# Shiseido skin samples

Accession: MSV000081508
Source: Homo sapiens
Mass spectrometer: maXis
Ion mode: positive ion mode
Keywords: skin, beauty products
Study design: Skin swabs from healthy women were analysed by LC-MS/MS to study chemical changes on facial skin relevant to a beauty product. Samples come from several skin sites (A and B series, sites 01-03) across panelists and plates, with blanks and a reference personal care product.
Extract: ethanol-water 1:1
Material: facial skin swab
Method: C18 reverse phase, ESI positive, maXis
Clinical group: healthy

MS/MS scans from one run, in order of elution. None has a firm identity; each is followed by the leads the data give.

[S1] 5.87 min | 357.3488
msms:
- [271.9216, 24]
- [296.2945, 999, "C19H38NO+ (loss of C2H7NO)"]
- [297.2989, 160]
- [357.3480, 990, "C21H45N2O2+ precursor"]
Result: C21H45N2O2+; most likely C21H44N2O2 as [M+H]+. No structure assigned. A better scan would help confirm this.
Structure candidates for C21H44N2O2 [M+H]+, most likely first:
- 3-(hexadecanoylamino)-N,N-dimethylpropan-1-amine oxide, CCCCCCCCCCCCCCCC(=O)NCCC[N+](C)(C)[O-] 0.39
- none of these 0.61

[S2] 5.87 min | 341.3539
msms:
- [167.0367, 16]
- [296.2955, 819, "C19H38NO+ (loss of C2H7N)"]
- [297.2984, 131]
- [319.8844, 18]
- [338.9035, 17]
- [341.3525, 999, "C21H45N2O+ precursor"]
Result: C21H45N2O+; most likely C21H44N2O as [M+H]+. No structure assigned. Class: Fatty Acyls. A better scan would help confirm this.
Structure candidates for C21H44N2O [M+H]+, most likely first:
- N-[3-(dimethylamino)propyl]hexadecanamide, CCCCCCCCCCCCCCCC(=O)NCCCN(C)C 0.36
- N-[2-(dimethylamino)ethyl]heptadecanamide, CCCCCCCCCCCCCCCCC(=O)NCCN(C)C 0.04
- none of these 0.60

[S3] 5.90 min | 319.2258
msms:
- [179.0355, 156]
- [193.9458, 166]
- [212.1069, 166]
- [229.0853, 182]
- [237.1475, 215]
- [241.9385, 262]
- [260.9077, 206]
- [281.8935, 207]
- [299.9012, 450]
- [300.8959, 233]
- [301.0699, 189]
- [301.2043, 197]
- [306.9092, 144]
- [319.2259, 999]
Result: Tentative composition C20H31O3+. A better scan would help confirm this. Some main peaks are unassigned, so the spectrum may be mixed.

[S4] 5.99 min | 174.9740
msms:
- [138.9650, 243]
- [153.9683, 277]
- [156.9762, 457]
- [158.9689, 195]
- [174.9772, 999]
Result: Likely inorganic or metal-containing ion. A better scan would help confirm this.

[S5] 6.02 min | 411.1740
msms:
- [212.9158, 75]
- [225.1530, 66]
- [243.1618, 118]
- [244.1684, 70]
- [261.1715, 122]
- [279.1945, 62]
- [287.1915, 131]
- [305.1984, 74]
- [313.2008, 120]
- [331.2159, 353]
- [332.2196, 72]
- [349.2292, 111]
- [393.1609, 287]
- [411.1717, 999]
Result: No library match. Formula candidates: C23H27N2O3S+ (74% of fragment height). Losses from the precursor: H2O to 393.1609, SO3 to 331.2159.

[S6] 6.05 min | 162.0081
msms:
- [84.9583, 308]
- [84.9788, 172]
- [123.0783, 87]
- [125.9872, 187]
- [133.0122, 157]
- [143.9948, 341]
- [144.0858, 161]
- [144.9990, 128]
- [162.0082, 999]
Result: Likely inorganic or metal-containing ion. A better scan would help confirm this.

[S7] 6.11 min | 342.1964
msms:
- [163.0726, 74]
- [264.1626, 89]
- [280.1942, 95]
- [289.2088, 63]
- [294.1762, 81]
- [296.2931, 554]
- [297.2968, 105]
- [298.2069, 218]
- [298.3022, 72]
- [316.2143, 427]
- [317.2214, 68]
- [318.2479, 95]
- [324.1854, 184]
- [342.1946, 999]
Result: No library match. No formula scored well. Losses from the precursor: H2O to 324.1854, CO2 to 298.2069.

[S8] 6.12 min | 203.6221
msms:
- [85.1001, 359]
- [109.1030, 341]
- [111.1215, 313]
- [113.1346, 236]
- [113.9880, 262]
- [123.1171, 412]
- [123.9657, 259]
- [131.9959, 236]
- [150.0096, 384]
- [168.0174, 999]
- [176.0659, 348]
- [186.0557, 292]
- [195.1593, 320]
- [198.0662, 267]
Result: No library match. No formula scored well.

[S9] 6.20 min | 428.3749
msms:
- [135.1114, 37]
- [190.9511, 39]
- [246.9828, 49]
- [309.2801, 817, "C20H37O2+"]
- [310.2822, 216]
- [336.0941, 41]
- [367.8784, 43]
- [369.1616, 52]
- [384.8808, 60]
- [387.1649, 63]
- [403.7356, 43]
- [424.0121, 52]
- [425.7709, 38]
- [428.3715, 999, "C25H50NO4+ precursor"]
Result: Tentative composition C25H50NO4+.

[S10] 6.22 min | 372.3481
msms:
- [283.2635, 971, "C18H35O2+ (loss of C4H11NO)"]
- [284.2668, 169]
- [372.3471, 999, "C22H46NO3+ precursor"]
Result: Likely 2-hexadecanoyloxyethyl-(2-hydroxyethyl)-dimethylazanium, CCCCCCCCCCCCCCCC(=O)OCC[N+](C)(C)CCO or a close isomer (C22H46NO3, [M]+).
Structure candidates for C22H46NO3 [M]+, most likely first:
- 2-hexadecanoyloxyethyl-(2-hydroxyethyl)-dimethylazanium, CCCCCCCCCCCCCCCC(=O)OCC[N+](C)(C)CCO 0.81
- none of these 0.19

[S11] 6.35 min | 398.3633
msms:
- [123.1189, 50]
- [261.8718, 71]
- [265.8857, 49]
- [281.8965, 56]
- [302.8984, 50]
- [305.8220, 57]
- [309.2798, 781, "C20H37O2+ (loss of C4H11NO)"]
- [311.2844, 84]
- [342.3368, 70, "C21H44NO2+ (loss of C3H4O)"]
- [358.2499, 51]
- [373.8691, 50]
- [377.0368, 52]
- [388.8601, 62]
- [398.3625, 999, "C24H48NO3+ precursor"]
Result: Tentative composition C24H48NO3+.

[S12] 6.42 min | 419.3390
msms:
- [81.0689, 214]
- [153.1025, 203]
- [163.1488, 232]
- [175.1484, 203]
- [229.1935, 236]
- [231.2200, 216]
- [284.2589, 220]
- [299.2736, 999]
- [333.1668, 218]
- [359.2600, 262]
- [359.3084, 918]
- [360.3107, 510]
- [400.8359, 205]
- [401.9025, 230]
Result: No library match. Formula candidates: C24H43N4O2+ (70% of fragment height).

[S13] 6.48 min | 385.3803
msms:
- [324.3260, 999, "C21H42NO+ (loss of C2H7NO)"]
- [325.3278, 225]
- [385.3795, 412, "C23H49N2O2+ precursor"]
Result: C23H49N2O2+; most likely C23H48N2O2 as [M+H]+. No structure assigned.
Structure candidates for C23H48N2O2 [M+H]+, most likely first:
- N,N-dimethyl-3-(octadecanoylamino)propan-1-amine oxide, CCCCCCCCCCCCCCCCCC(=O)NCCC[N+](C)(C)[O-] 0.49
- none of these 0.51

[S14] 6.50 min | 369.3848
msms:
- [324.3257, 616, "C21H42NO+ (loss of C2H7N)"]
- [325.3300, 137]
- [369.3839, 999, "C23H49N2O+ precursor"]
Result: Likely Stearamidopropyl dimethylamine, CCCCCCCCCCCCCCCCCC(=O)NCCCN(C)C or a close isomer (C23H48N2O, [M+H]+). Class: Fatty Acyls.
Structure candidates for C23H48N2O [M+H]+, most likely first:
- Stearamidopropyl dimethylamine, CCCCCCCCCCCCCCCCCC(=O)NCCCN(C)C 0.80
- none of these 0.20

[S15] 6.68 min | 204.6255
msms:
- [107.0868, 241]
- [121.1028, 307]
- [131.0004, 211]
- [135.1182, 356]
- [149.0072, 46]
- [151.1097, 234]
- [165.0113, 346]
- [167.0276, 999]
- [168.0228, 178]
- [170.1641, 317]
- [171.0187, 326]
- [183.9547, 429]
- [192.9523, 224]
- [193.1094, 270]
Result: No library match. No formula scored well.
